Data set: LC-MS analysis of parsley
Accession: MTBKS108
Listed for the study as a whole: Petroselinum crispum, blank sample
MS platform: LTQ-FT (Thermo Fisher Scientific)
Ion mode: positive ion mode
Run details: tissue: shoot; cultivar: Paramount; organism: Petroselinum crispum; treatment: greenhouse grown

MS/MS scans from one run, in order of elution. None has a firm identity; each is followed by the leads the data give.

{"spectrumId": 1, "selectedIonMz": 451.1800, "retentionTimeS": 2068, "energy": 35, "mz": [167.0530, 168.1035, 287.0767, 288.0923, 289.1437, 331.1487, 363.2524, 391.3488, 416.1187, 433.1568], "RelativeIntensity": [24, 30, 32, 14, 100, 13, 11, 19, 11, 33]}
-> Tentative composition C24H27N4O3S+. Confidence 0.66.
Fragment ions: 167.0530 = C9H11OS+; 287.0767 = C19H13NS+•; 289.1437 = C18H17N4+; 331.1487 = C18H23N2O2S+

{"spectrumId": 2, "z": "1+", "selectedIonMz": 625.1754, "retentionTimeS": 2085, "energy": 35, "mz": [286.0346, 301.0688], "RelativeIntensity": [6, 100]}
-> Tentative composition C28H33O16+. A better scan would help confirm this.

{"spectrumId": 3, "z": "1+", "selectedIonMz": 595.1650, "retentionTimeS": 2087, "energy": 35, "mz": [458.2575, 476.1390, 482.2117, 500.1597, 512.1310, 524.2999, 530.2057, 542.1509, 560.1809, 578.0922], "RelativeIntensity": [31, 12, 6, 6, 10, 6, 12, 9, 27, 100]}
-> Tentative composition C27H31O15+. A better scan would help confirm this. Much of the strong signal is not assigned to this ion.

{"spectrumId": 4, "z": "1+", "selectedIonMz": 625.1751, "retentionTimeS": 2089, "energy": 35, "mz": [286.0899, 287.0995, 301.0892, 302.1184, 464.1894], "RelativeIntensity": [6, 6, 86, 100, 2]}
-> Tentative composition C28H33O16+. A better scan would help confirm this.

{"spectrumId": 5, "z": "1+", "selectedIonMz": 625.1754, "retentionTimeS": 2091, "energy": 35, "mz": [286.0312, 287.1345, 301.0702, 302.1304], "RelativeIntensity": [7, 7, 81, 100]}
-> Tentative composition C28H33O16+. Confidence 0.61.
Fragment ions: 287.1345 = C10H23O9+; 301.0702 = C16H13O6+; 302.1304 = C21H18O2+•

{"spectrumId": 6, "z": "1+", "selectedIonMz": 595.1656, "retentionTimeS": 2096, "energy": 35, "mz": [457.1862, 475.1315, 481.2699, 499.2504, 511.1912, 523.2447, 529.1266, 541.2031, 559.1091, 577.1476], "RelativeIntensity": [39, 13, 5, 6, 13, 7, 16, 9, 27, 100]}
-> Tentative composition C27H31O15+.

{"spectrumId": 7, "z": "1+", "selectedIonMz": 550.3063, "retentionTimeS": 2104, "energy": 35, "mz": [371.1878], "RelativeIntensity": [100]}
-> Ranked ion formulas (unconfirmed): C35H40N3O3+ 0.25.

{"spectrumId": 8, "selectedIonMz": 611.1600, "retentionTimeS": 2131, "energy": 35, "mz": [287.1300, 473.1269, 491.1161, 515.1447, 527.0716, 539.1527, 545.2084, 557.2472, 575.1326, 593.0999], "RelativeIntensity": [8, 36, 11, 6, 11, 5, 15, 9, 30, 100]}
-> Tentative composition C27H31O16+. A better scan would help confirm this. Much of the strong signal is not assigned to this ion.

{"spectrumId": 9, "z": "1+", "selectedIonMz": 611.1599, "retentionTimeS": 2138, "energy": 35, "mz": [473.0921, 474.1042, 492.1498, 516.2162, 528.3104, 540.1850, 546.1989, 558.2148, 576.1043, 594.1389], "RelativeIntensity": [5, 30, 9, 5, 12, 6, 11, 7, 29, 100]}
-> Tentative composition C27H31O16+. A better scan would help confirm this.

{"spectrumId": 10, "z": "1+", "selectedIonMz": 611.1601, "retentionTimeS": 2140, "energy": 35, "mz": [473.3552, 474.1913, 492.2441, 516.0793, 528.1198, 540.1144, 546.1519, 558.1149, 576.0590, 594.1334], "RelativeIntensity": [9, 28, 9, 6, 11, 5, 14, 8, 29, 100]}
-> Tentative composition C27H31O16+. A better scan would help confirm this.

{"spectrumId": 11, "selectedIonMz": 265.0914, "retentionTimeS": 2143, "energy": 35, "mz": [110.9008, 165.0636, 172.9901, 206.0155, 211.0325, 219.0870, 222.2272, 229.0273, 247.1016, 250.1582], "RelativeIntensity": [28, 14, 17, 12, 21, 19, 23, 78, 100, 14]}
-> Neutral losses: CH2O2 to 219.0870.

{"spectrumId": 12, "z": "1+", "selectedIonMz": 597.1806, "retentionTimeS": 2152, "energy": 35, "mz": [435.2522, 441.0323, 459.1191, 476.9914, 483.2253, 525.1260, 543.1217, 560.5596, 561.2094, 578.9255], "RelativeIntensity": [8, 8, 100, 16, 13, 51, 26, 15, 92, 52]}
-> Tentative composition C27H33O15+. A better scan would help confirm this. Much of the strong signal is not assigned to this ion.

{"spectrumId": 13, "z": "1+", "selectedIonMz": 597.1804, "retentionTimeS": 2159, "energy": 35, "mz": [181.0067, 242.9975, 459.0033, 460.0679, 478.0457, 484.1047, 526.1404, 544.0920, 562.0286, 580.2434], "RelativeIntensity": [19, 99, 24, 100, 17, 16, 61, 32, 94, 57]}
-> Tentative composition C27H33O15+. A better scan would help confirm this. Much of the strong signal is not assigned to this ion.

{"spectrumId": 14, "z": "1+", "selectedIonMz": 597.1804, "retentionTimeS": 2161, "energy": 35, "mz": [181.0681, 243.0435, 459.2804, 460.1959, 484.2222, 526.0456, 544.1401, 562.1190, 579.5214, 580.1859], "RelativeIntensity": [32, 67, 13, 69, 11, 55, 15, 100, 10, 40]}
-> Tentative composition C27H33O15+. A better scan would help confirm this. Much of the strong signal is not assigned to this ion.

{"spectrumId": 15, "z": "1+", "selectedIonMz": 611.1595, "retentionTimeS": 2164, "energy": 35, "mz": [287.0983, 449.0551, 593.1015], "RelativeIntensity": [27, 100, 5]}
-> Tentative composition C27H31O16+. A better scan would help confirm this. Confidence 0.88.
Fragment ions: 287.0983 = C9H19O10+; 449.0551 = C16H17O15+

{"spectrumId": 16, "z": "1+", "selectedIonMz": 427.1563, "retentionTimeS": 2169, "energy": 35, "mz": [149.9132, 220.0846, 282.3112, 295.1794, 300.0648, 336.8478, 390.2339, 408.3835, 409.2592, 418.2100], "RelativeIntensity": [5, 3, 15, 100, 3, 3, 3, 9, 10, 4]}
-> No annotation.

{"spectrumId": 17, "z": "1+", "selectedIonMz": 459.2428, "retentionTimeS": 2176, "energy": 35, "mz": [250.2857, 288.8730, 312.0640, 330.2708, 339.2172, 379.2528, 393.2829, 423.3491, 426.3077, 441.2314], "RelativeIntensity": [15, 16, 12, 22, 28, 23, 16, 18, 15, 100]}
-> Neutral losses: H2O to 441.2314.

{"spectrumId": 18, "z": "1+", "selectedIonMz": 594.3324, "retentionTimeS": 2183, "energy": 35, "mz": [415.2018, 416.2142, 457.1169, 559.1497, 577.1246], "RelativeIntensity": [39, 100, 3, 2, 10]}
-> Ranked ion formulas (unconfirmed): C37H44N3O4+ 0.24.

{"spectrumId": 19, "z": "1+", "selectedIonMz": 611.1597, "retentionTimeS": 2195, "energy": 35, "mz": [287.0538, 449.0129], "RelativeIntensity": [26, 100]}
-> The ion is C27H31O16+. A better scan would help confirm this. Much of the strong signal is not assigned to this ion.

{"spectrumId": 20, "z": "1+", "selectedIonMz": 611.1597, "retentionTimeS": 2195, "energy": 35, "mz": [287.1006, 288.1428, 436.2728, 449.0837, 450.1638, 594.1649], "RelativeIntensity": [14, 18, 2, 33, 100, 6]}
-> The ion is C27H31O16+. A better scan would help confirm this.

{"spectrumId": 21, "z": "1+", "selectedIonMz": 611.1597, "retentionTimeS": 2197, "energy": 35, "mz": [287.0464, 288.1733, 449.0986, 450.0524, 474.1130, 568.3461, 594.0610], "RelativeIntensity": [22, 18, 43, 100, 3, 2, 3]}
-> The ion is C27H31O16+. A better scan would help confirm this. Much of the strong signal is not assigned to this ion.

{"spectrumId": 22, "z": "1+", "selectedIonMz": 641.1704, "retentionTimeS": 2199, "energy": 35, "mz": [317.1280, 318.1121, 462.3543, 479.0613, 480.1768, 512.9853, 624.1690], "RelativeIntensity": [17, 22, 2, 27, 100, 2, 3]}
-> Tentative composition C28H33O17+. A better scan would help confirm this. Confidence 0.74.

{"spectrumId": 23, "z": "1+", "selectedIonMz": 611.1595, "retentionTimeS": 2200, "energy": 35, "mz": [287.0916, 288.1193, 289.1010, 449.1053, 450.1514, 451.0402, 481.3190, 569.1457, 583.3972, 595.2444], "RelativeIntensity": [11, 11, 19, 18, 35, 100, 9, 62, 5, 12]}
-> Tentative composition C27H31O16+. A better scan would help confirm this.

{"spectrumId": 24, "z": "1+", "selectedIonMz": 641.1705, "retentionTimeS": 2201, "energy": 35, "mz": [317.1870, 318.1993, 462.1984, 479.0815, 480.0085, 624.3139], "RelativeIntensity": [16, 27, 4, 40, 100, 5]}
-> Tentative composition C28H33O17+. A better scan would help confirm this. Much of the strong signal is not assigned to this ion.

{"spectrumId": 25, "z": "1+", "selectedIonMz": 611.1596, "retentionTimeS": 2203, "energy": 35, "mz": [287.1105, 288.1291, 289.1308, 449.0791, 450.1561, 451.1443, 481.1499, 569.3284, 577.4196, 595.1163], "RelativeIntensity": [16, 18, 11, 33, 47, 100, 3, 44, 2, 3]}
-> Tentative composition C27H31O16+. A better scan would help confirm this.

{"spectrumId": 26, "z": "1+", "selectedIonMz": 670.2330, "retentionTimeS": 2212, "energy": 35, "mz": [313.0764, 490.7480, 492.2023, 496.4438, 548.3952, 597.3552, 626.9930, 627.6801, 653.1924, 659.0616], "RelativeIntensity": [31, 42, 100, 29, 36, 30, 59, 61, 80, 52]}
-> Tentative composition C30H40NO16+. Much of the strong signal is not assigned to this ion.

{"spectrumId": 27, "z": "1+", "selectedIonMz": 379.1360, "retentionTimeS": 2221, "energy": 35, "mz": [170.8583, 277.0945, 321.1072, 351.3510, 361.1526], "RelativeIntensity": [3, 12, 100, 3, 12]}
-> No confident match or formula.

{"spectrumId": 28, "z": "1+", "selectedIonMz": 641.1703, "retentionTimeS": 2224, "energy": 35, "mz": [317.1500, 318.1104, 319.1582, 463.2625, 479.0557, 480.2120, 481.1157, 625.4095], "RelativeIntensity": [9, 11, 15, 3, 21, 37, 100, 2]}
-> Tentative composition C28H33O17+. A better scan would help confirm this.

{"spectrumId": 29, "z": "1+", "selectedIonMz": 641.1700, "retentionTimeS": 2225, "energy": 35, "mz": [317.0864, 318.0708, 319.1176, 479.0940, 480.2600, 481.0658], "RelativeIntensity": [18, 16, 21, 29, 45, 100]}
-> Tentative composition C28H33O17+. A better scan would help confirm this.

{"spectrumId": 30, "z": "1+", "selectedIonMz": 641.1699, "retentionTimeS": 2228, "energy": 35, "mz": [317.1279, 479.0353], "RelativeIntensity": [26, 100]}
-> Tentative composition C28H33O17+. A better scan would help confirm this. Much of the strong signal is not assigned to this ion.

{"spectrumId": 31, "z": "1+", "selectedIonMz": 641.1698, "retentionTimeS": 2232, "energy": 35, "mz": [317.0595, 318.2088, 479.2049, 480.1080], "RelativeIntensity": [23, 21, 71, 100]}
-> Tentative composition C28H33O17+. A better scan would help confirm this.

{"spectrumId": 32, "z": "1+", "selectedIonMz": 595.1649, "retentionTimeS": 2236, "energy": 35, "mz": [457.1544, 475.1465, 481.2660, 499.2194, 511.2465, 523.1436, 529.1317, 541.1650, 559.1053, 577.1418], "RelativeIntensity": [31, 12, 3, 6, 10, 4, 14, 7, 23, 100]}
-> Tentative composition C27H31O15+. Much of the strong signal is not assigned to this ion.

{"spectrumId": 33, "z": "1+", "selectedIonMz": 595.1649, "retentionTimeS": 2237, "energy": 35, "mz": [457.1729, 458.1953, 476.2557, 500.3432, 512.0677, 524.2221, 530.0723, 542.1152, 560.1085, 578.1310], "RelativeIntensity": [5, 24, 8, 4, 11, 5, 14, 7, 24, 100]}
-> Tentative composition C27H31O15+. A better scan would help confirm this.

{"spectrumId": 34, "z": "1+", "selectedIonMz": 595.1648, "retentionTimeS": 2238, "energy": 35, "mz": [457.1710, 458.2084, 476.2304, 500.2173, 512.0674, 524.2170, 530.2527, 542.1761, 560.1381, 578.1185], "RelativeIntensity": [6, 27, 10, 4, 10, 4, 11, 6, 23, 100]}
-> Tentative composition C27H31O15+. A better scan would help confirm this. Much of the strong signal is not assigned to this ion.
